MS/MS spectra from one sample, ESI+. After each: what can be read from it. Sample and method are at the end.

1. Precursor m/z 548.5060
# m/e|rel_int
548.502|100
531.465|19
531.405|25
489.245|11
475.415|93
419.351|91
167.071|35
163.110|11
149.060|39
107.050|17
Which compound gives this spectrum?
[M+NH4]+ of C35H62O3; probably Irganox 1076, CCCCCCCCCCCCCCCCCCOC(=O)CCc1cc(C(C)(C)C)c(O)c(C(C)(C)C)c1 or a near isomer. (p = 0.85). tR 9.5 min.
Candidates for C35H62O3 [M+NH4]+, with the chance of each: Irganox 1076, CCCCCCCCCCCCCCCCCCOC(=O)CCc1cc(C(C)(C)C)c(O)c(C(C)(C)C)c1, p=39%; something else, p=61%

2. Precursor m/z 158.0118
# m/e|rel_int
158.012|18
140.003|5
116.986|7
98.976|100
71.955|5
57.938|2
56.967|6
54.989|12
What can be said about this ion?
Reads as inorganic or metal-containing ion. (p = 0.80). tR 9.9 min.

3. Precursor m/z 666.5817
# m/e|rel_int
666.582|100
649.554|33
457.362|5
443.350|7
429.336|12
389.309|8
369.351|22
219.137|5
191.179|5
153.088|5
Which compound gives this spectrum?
C44H76NO3+; most likely C44H72O3 as [M+NH4]+. No structure assigned. (p = 0.84). tR 9.9 min.
Candidates for C44H72O3 [M+NH4]+, with the chance of each: CCCCCCCCCCCCCCCC(=O)Oc1cc2c(c(C)c1C)OC(C)(CCC=C(C)CCC=C(C)CCC=C(C)C)CC2 (in silico), p=18%; something else, p=82%

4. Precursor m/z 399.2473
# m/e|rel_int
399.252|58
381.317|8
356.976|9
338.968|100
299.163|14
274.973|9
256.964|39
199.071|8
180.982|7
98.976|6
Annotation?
Best ion formula, uncertain: C18H40O7P+. Some main peaks are unassigned, so the spectrum may be mixed. tR 8.6 min.

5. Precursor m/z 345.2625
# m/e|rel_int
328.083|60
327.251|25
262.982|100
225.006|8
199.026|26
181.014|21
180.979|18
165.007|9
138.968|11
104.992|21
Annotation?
Best ion formula, uncertain: C19H37O5+. Some main peaks are unassigned, so the spectrum may be mixed. tR 10.1 min.

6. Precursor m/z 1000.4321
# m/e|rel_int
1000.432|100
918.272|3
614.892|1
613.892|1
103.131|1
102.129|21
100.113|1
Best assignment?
By mass alone: 102.129 C6H16N+, 100.113 C6H14N+. tR 10.5 min.

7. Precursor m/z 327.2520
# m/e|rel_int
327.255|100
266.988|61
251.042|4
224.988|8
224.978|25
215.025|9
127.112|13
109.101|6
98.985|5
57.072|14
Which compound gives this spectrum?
By mass alone: 127.112 C8H15O+, 109.101 C8H13+. tR 9.5 min.

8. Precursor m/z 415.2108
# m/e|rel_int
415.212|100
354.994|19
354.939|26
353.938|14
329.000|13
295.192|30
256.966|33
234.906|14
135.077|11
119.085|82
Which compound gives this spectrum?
Best ion formula, uncertain: C24H31O6+. tR 9.7 min.

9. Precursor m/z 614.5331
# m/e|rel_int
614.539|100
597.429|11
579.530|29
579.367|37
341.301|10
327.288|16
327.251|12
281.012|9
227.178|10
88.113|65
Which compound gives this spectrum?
By mass alone: 88.113 C5H14N+. tR 10.9 min.

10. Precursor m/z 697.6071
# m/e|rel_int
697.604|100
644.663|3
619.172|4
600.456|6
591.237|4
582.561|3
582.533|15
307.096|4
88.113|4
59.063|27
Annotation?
The ion is C41H81N2O6+. This ion alone may not settle the call. tR 8.8 min.

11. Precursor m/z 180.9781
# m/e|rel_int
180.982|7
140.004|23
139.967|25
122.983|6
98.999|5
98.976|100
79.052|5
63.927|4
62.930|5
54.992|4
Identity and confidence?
Reads as inorganic or metal-containing ion. (p = 0.80). tR 9.5 min.

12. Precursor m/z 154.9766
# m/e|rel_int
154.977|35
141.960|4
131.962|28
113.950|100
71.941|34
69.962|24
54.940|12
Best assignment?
Reads as inorganic or metal-containing ion. (p = 0.80). tR 9.8 min.

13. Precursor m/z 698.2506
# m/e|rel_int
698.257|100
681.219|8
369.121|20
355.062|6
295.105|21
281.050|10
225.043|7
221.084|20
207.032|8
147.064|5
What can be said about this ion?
Reads as siloxane background ion. (p = 0.95). tR 8.8 min.

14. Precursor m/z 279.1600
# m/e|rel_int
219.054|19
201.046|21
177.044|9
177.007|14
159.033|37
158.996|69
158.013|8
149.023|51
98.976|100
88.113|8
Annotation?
Likely calcium adduct ion: CaC10H27N2O4+. (p = 0.73). tR 10.8 min.

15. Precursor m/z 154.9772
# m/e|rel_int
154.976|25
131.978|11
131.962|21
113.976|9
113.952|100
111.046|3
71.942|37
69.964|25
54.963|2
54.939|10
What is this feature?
Reads as inorganic or metal-containing ion. (p = 0.80). tR 8.8 min.

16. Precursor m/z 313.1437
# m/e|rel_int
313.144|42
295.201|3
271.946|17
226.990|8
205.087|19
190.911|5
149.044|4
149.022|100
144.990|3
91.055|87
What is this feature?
Best ion formula, uncertain: C19H21O4+. This spectrum alone may not be enough to confirm it. tR 8.6 min.

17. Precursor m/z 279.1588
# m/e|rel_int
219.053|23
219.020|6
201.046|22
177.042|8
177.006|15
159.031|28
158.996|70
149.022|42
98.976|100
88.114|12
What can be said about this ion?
Likely calcium adduct ion: CaC10H27N2O4+. (p = 0.73). tR 9.9 min.

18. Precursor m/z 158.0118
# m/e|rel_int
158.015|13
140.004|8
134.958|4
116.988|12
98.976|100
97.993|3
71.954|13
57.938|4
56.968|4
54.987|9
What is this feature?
Reads as inorganic or metal-containing ion. (p = 0.80). tR 9.5 min.

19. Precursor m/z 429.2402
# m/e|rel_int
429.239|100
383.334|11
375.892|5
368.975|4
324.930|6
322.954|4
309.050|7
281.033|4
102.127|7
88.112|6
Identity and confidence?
By mass alone: 102.127 C6H16N+, 88.112 C5H14N+. tR 8.8 min.

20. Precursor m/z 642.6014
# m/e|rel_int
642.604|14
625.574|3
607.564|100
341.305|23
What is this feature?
Best ion formula, uncertain: C39H80NO5+. tR 8.9 min.

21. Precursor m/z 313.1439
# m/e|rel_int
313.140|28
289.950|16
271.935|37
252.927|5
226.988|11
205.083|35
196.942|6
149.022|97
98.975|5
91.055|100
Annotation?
Best ion formula, uncertain: C19H21O4+. This spectrum alone may not be enough to confirm it. tR 9.6 min.

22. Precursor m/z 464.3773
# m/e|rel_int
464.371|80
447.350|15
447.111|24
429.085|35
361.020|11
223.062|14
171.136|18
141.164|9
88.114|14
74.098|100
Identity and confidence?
Precursor loses NH3 to 447.350. By mass alone: 141.164 C10H21+. tR 9.7 min.

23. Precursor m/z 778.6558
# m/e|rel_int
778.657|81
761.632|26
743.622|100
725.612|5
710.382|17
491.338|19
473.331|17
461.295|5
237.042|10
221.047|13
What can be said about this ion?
Precursor loses NH3 to 761.632, H2O + NH3 to 743.622. tR 9.0 min.

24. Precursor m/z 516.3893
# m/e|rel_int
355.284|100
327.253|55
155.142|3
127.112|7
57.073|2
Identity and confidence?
Tentative formulas, best first: C28H54NO7+ (score 0.66, explains 94%). tR 8.7 min.

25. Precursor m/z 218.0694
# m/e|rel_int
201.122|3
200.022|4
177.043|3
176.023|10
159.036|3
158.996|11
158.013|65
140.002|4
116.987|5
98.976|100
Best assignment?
Likely calcium adduct ion: CaC7H16NO4+. (p = 0.62). tR 10.9 min.

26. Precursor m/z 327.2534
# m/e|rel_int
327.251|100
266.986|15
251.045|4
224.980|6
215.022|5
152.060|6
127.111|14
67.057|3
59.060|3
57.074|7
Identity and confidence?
Best ion formula, uncertain: C19H35O4+. This spectrum alone may not be enough to confirm it. tR 8.5 min.

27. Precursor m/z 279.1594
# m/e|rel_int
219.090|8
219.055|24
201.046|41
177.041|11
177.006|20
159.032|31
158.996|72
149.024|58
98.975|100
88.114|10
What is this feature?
Likely calcium adduct ion: CaC10H27N2O4+. (p = 0.73). tR 8.5 min.

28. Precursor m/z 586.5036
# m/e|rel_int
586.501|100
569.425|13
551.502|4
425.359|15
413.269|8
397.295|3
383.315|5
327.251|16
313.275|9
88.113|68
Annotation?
Best ion formula, uncertain: C34H68NO6+. A better scan would help confirm this. tR 9.6 min.

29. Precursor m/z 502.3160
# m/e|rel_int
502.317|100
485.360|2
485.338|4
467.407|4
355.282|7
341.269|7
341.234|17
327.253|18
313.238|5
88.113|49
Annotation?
Tentative formulas, best first: C29H44NO6+ (score 0.43, explains 67%). By mass alone: 88.113 C5H14N+. tR 11.1 min.

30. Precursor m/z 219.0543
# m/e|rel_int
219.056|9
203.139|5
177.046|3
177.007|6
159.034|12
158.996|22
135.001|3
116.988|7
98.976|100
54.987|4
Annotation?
Reads as metal adduct ion. (p = 0.60). tR 9.4 min.

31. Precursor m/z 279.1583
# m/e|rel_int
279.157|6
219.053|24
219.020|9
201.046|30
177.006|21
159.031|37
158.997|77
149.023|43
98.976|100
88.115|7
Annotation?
Likely calcium adduct ion: CaC10H27N2O4+. (p = 0.73). tR 9.4 min.

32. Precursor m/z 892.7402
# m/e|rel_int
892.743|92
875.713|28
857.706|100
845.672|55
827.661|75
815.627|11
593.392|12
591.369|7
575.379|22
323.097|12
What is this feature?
Precursor loses NH3 to 875.713, H2O + NH3 to 857.706. tR 10.9 min.

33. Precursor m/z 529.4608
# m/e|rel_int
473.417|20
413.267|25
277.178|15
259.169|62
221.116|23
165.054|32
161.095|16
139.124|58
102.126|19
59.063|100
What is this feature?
The ion is C35H61O3+. A better scan would help confirm this. tR 8.5 min.

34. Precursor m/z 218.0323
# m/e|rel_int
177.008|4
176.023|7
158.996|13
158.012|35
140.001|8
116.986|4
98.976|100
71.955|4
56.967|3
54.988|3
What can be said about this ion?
Likely calcium adduct ion: CaC6H12NO5+. (p = 0.62). tR 9.8 min.

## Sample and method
Run type: pooled QC
Method: positive mode
Project: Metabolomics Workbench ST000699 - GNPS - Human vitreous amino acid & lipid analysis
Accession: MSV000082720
